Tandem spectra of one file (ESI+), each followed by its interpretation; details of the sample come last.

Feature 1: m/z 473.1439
++++ (> 60 %): 149.0234 [C8H5O3+], 193.0497 [C10H9O4+], 341.0658 [C18H13O7+], 385.0921 [C20H17O8+ (C4H8O2 lost)]
+++ (25–60 %): 359.0764 [C18H15O8+], 429.1182 [C22H21O9+ (C2H4O lost)]
++ (5–25 %): 175.0391 [C10H7O3+], 342.0690, 386.0953, 473.1436 [C24H25O10+ precursor]
Call: Tentatively O=C1OCCOCCOC(=O)c2cccc(c2)C(=O)OCCOCCOC(=O)c2cccc1c2 or a related isomer (C24H24O10, [M+H]+). Likely class: Carboxylic acids and derivatives. Confidence 0.52. Retention 11.9 min.
Candidates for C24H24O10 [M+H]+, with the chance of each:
  O=C1OCCOCCOC(=O)c2ccc(cc2)C(=O)OCCOCCOC(=O)c2ccc1cc2: 0.30
  O=C1OCCOCCOC(=O)c2cccc(c2)C(=O)OCCOCCOC(=O)c2cccc1c2: 0.10
  O=C1OCCOCCOC(=O)c2ccccc2C(=O)OCCOCCOC(=O)c2ccccc21: 0.05
  none of these: 0.55

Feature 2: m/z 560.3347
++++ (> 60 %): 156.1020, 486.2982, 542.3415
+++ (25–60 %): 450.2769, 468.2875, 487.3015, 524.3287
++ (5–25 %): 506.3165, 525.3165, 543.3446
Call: By mass alone: 156.1020 C8H14NO2+. Formula: undetermined. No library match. Retention 11.7 min.

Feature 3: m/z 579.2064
++++ (> 60 %): 227.0527 [C8H12NaO6+]
+++ (25–60 %): 325.1259 [C14H22NaO7+], 579.2060 [C26H36NaO13+ precursor]
++ (5–25 %): 129.0522 [C4H10NaO3+], 228.0562, 281.1017 [C14H17O6+], 375.1415 [C18H24NaO7+], 463.1214 [C20H24NaO11+]
+ (≤ 5 %): 149.0232 [C8H5O3+], 326.1288
Call: C26H36NaO13+; most likely C26H36O13 as [M+Na]+. No structure assigned. This scan alone may not settle the call. Confidence 0.73. Retention 12.1 min.

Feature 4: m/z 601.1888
++++ (> 60 %): 347.1107 [C16H20NaO7+], 513.1368 [C24H26NaO11+ (C4H8O2 lost)]
+++ (25–60 %): 193.0504 [C10H9O4+], 277.0681 [C12H14NaO6+]
++ (5–25 %): 348.1161, 366.3333, 420.1296, 488.0065, 514.1527, 534.5265
Call: C28H34NaO13+; most likely C28H34O13 as [M+Na]+. No structure assigned. This scan alone may not settle the call. Confidence 0.90. Retention 12.2 min.
Candidates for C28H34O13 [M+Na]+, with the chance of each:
  O=C(OCCOCCO)c1ccccc1C(=O)OCCOCCOC(=O)c1ccccc1C(=O)OCCOCCO: 0.20
  O=C(OCCOCCO)c1ccc(C(=O)OCCOCCOC(=O)c2ccc(C(=O)OCCOCCO)cc2)cc1 (in silico): 0.12
  O=C(OCCOCCO)c1cccc(C(=O)OCCOCCOC(=O)c2cccc(C(=O)OCCOCCO)c2)c1 (in silico): 0.03
  none of these: 0.65

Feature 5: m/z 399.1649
++++ (> 60 %): 149.0234 [C8H5O3+], 163.0391 [C9H7O3+]
+++ (25–60 %): 59.0490 [C3H7O+], 189.0549 [C11H9O3+], 193.0496 [C10H9O4+], 207.0653 [C11H11O4+], 283.0814 [C13H15O7+]
++ (5–25 %): 117.0546 [C5H9O3+], 323.1176, 323.1533
Call: Tentative composition C19H27O9+. Confidence 0.75. Retention 12.6 min.

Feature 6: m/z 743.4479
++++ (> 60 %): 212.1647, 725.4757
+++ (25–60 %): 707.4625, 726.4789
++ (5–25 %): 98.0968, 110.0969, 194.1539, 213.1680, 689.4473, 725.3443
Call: By mass alone: 110.0969 C7H12N+, 98.0968 C6H12N+. Formula: undetermined. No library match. Retention 12.5 min.

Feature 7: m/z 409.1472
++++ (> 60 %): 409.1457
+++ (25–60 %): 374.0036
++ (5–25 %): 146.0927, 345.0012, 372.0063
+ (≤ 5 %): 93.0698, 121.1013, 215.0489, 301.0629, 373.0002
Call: By mass alone: 146.0927 C5H12N3O2+, 121.1013 C9H13+, 93.0698 C7H9+. Formula: undetermined. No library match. Retention 10.5 min.

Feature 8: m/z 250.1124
++++ (> 60 %): 182.0495 [C6H8N5S+ (piece *Nc1nc(SC)nc2nc[nH]c12)]
++ (5–25 %): 194.0495 [C7H8N5S+ (piece *CNc1nc(SC)nc2nc[nH]c12)], 250.1116 [C11H16N5S+ precursor]
+ (≤ 5 %): 69.0697 [C5H9+ (piece *CC=C(C)C)], 190.1220, 205.0974
Call: Likely N-(3-methylbut-2-enyl)-2-methylsulfanyl-7H-purin-6-amine, CSc1nc(NCC=C(C)C)c2[nH]cnc2n1 (C11H15N5S, [M+H]+). Likely class: Imidazopyrimidines. Confidence 0.75. Retention 11.0 min.
Candidates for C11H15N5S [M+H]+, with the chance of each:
  N-(3-methylbut-2-enyl)-2-methylsulfanyl-7H-purin-6-amine, CSc1nc(NCC=C(C)C)c2[nH]cnc2n1: 0.75
  none of these: 0.25

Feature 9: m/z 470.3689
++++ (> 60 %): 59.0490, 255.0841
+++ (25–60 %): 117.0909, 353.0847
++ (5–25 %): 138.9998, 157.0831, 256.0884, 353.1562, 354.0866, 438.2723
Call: C23H52NO8+; most likely C23H48O8 as [M+NH4]+. No structure assigned. Retention 11.4 min.

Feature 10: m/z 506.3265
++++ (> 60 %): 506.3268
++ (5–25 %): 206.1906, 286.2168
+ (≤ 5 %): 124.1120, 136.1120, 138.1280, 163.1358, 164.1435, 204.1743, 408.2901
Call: Formula candidates: C32H44NO4+ (score 0.78, explains 78%). If C32H44NO4+: peaks explained: 408.2901 C27H38NO2+, 286.2168 C19H28NO+, 206.1906 C14H24N+, 204.1743 C14H22N+, 164.1435 C11H18N+, 138.1280 C9H16N+, 136.1120 C9H14N+, 124.1120 C8H14N+. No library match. Retention 10.7 min.

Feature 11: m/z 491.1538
++++ (> 60 %): 227.0528 [C8H12NaO6+]
+++ (25–60 %): 149.0235 [C8H5O3+], 193.0498 [C10H9O4+], 491.1512 [C22H28NaO11+ precursor]
++ (5–25 %): 129.0523 [C4H10NaO3+], 228.0562, 281.1023 [C14H17O6+], 325.1260 [C14H22NaO7+], 341.0662, 393.1530
Call: C22H28NaO11+; most likely C22H28O11 as [M+Na]+. No structure assigned. This scan alone may not settle the call. Confidence 0.78. Retention 11.7 min.

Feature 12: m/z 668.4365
++++ (> 60 %): 88.0392 [C3H6NO2+], 298.2016 [C16H28NO4+]
+++ (25–60 %): 107.0855 [C8H11+], 111.0804 [C7H11O+], 119.0856 [C9H11+], 121.1012 [C9H13+], 137.0960 [C9H13O+], 155.1068 [C9H15O2+], 175.1485 [C13H19+], 280.1909 [C16H26NO3+]
Call: Tentative composition C36H62NO10+. Confidence 0.85. Retention 11.5 min.

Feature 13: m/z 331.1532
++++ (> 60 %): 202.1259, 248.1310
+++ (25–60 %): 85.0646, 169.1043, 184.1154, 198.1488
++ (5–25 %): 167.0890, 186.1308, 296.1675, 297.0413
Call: By mass alone: 85.0646 C5H9O+. Formula: undetermined. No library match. Retention 11.1 min.

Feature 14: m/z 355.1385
++++ (> 60 %): 149.0233 [C8H5O3+], 253.1065 [C13H17O5+]
+++ (25–60 %): 193.0495 [C10H9O4+], 269.0658 [C12H13O7+ (C5H10O lost)]
++ (5–25 %): 103.0385 [C4H7O3+], 167.0334 [C8H7O4+], 211.0214, 295.1359, 309.1875, 337.1820
Call: C17H23O8+; most likely C17H22O8 as [M+H]+. No structure assigned. Likely class: Benzene and substituted derivatives. Confidence 0.84. Retention 11.0 min.

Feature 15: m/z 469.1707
++++ (> 60 %): 193.0496 [C10H9O4+]
+++ (25–60 %): 149.0234 [C8H5O3+], 189.0549 [C11H9O3+], 207.0652 [C11H11O4+], 295.1175 [C15H19O6+]
++ (5–25 %): 59.0490 [C3H7O+], 99.0077 [C4H3O3+], 157.0493 [C7H9O4+], 233.0811 [C13H13O4+], 255.0859 [C12H15O6+]
Call: C22H29O11+; most likely C22H28O11 as [M+H]+. No structure assigned. Confidence 0.84. Retention 11.8 min.

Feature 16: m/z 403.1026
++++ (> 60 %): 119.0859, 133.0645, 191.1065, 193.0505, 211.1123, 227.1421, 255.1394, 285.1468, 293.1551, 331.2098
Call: Tentative composition C20H19O9+. This scan alone may not settle the call. Retention 11.4 min.

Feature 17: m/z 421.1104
++++ (> 60 %): 421.1100 [C18H22NaO10+ precursor]
+++ (25–60 %): 149.0232 [C8H5O3+], 193.0495 [C10H9O4+]
++ (5–25 %): 169.0130 [C7H5O5+], 174.0677 [C11H10O2+•], 175.0744 [C11H11O2+], 217.0860 [C13H13O3+], 255.0871 [C12H15O6+], 261.1123 [C15H17O4+], 305.0638 [C13H14NaO7+]
Call: C18H22NaO10+; most likely C18H22O10 as [M+Na]+. No structure assigned. Another ion of the same compound would help confirm this. Confidence 0.82. Retention 12.7 min.

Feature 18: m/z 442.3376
++++ (> 60 %): 59.0490 [C3H7O+], 117.0910 [C6H13O2+]
++ (5–25 %): 57.0333 [C3H5O+], 73.0647 [C4H9O+], 117.0546 [C5H9O3+], 131.0703 [C6H11O3+], 175.1333 [C9H19O3+], 285.0984, 317.1199, 442.3423 [C21H48NO8+ precursor]
Call: Likely PPG (7), CC(O)COC(C)COC(C)COC(C)COC(C)COC(C)COC(C)CO (C21H44O8, [M+NH4]+). Likely class: Organooxygen compounds. Confidence 0.87. Retention 11.3 min.
Candidates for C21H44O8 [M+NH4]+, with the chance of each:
  PPG (7), CC(O)COC(C)COC(C)COC(C)COC(C)COC(C)COC(C)CO: 0.87
  none of these: 0.13

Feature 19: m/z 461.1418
++++ (> 60 %): 461.1418 [C21H26NaO10+ precursor]
+++ (25–60 %): 235.0965 [C13H15O4+], 257.0787 [C13H14NaO4+]
++ (5–25 %): 149.0235 [C8H5O3+], 171.0055, 227.0528 [C8H12NaO6+], 369.9666
+ (≤ 5 %): 69.0697 [C5H9+], 367.9678, 389.2512
Call: C21H26NaO10+; most likely C21H26O10 as [M+Na]+. No structure assigned. Confidence 0.85. Retention 12.3 min.

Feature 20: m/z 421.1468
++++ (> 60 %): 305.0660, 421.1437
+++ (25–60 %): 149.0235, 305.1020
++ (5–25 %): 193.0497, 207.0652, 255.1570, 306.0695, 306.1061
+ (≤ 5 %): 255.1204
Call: Formula: undetermined. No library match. Retention 12.5 min.

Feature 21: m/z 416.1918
++++ (> 60 %): 163.0391 [C9H7O3+]
+++ (25–60 %): 207.0653 [C11H11O4+], 283.0813 [C13H15O7+]
++ (5–25 %): 117.0546 [C5H9O3+], 149.0234 [C8H5O3+], 193.0495 [C10H9O4+], 309.0970
+ (≤ 5 %): 323.1135, 398.2036, 401.0286
Call: C19H30NO9+; most likely C19H26O9 as [M+NH4]+. No structure assigned. Likely class: Benzene and substituted derivatives. Confidence 0.86. Retention 12.4 min.

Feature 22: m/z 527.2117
++++ (> 60 %): 193.0496 [C10H9O4+], 323.1492 [C17H23O6+]
+++ (25–60 %): 149.0235 [C8H5O3+], 217.0860 [C13H13O3+], 255.0863 [C12H15O6+]
++ (5–25 %): 69.0698 [C5H9+], 89.0596 [C4H9O2+], 227.0527, 261.1121 [C15H17O4+]
+ (≤ 5 %): 279.1224 [C15H19O5+]
Call: Tentative composition C25H35O12+. Another ion of the same compound would help confirm this. Confidence 0.78. Retention 12.7 min.

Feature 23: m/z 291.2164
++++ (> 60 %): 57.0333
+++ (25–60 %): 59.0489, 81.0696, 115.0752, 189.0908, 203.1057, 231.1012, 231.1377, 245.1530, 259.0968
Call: Tentative composition C15H31O5+. This scan alone may not settle the call. Retention 11.9 min.

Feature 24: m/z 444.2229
++++ (> 60 %): 149.0234 [C8H5O3+]
+++ (25–60 %): 150.0268
++ (5–25 %): 189.0547 [C11H9O3+], 190.0581, 193.0496 [C10H9O4+], 194.0534, 341.0657, 342.0689
+ (≤ 5 %): 233.0811 [C13H13O4+], 387.2407
Call: C21H34NO9+; most likely C21H30O9 as [M+NH4]+. No structure assigned. Likely class: Benzene and substituted derivatives. Confidence 0.83. Retention 12.6 min.

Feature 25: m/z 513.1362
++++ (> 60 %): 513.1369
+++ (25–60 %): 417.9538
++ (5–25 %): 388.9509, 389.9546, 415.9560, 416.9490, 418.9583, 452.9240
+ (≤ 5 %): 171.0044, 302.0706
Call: Tentative composition C24H26NaO11+. Retention 11.9 min.

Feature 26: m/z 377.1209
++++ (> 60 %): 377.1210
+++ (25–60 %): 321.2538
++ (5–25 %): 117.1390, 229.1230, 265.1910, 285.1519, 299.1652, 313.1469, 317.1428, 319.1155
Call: Composition C17H22NaO8+; not identified further. This scan alone may not settle the call. Retention 11.2 min.

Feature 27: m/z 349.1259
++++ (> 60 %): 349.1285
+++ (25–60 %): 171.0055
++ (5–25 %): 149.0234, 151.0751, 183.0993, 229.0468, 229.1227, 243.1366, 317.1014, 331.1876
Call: Formula candidates: C16H22NaO7+ (score 0.30, explains 77%). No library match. Retention 12.6 min.

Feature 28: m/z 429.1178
++++ (> 60 %): 149.0235 [C8H5O3+], 341.0659 [C18H13O7+ (C4H8O2 lost)], 385.0922 [C20H17O8+ (C2H4O lost)]
+++ (25–60 %): 193.0497 [C10H9O4+], 234.1128, 359.0765 [C18H15O8+ (C4H6O lost)], 429.1176 [C22H21O9+ precursor]
++ (5–25 %): 102.0549, 135.0807 [C9H11O+], 173.0962 [C12H13O+]
Call: C22H21O9+; most likely C22H20O9 as [M+H]+. No structure assigned. Likely class: Carboxylic acids and derivatives. Confidence 0.84. Retention 11.8 min.
Candidates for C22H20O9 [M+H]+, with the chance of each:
  O=C1OCCOCCOC(=O)c2cccc(c2)C(=O)OCCOC(=O)c2cccc1c2: 0.27
  O=C1OCCOCCOC(=O)c2ccc(cc2)C(=O)OCCOC(=O)c2ccc1cc2: 0.27
  none of these: 0.46

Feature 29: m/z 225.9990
++++ (> 60 %): 179.9939 [C8H6NS2+ (CH2O2 lost)], 207.9888 [C9H6NOS2+ (H2O lost)]
+++ (25–60 %): 225.9995 [C9H8NO2S2+ precursor]
++ (5–25 %): 198.0045 [C8H8NOS2+ (CO lost)]
Call: Likely 2-(1,3-benzothiazol-2-ylsulfanyl)acetic acid, O=C(O)CSc1nc2ccccc2s1 (C9H7NO2S2, [M+H]+). Likely class: Benzothiazoles. Confidence 0.79. Retention 10.7 min.
Candidates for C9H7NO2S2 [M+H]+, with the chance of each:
  2-(1,3-benzothiazol-2-ylsulfanyl)acetic acid, O=C(O)CSc1nc2ccccc2s1: 0.79
  none of these: 0.21

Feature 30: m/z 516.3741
++++ (> 60 %): 133.0861 [C6H13O3+]
+++ (25–60 %): 59.0490 [C3H7O+], 75.0438 [C3H7O2+], 89.0595 [C4H9O2+], 117.0915 [C6H13O2+], 498.3185
++ (5–25 %): 57.0329 [C3H5O+], 115.0751 [C6H11O2+], 266.1753 [C15H24NO3+], 416.2854
Call: C24H54NO10+; most likely C24H50O10 as [M+NH4]+. No structure assigned. Likely class: Organooxygen compounds. Confidence 0.88. Retention 11.0 min.

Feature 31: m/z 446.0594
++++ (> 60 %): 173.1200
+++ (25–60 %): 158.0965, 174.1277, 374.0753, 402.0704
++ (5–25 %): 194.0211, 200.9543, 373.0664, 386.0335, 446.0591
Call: Mass differences fit CO2 to 402.0704. By mass alone: 174.1277 C12H16N+, 158.0965 C11H12N+. Formula candidates: C15H17N3O11P+ (score 0.32, explains 87%). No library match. Retention 12.5 min.

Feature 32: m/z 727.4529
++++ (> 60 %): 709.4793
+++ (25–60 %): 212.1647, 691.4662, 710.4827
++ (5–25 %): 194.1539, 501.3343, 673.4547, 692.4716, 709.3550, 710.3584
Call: Tentative composition C41H63N2O9+. This scan alone may not settle the call. Retention 12.4 min.

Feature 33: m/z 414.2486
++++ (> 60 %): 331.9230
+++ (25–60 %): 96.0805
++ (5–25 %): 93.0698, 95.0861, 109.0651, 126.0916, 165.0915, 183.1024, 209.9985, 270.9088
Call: By mass alone: 165.0915 C10H13O2+, 126.0916 C7H12NO+, 109.0651 C7H9O+, 96.0805 C6H10N+, 93.0698 C7H9+. Formula: undetermined. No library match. Retention 11.2 min.

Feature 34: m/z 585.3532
++++ (> 60 %): 178.1227 [C11H16NO+], 318.2429 [C20H32NO2+], 485.3374 [C29H45N2O4+]
+++ (25–60 %): 133.0649 [C9H9O+], 150.0916 [C9H12NO+], 196.1336 [C11H18NO2+], 300.2321 [C20H30NO+], 450.3002 [C29H40NO3+], 467.3280 [C29H43N2O3+], 585.3541 [C33H49N2O7+ precursor]
Call: C33H49N2O7+; most likely C33H48N2O7 as [M+H]+. No structure assigned. This scan alone may not settle the call. Confidence 0.79. Retention 10.7 min.

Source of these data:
Source given for the study: environmental samples
Instrument: Q Exactive
Preparation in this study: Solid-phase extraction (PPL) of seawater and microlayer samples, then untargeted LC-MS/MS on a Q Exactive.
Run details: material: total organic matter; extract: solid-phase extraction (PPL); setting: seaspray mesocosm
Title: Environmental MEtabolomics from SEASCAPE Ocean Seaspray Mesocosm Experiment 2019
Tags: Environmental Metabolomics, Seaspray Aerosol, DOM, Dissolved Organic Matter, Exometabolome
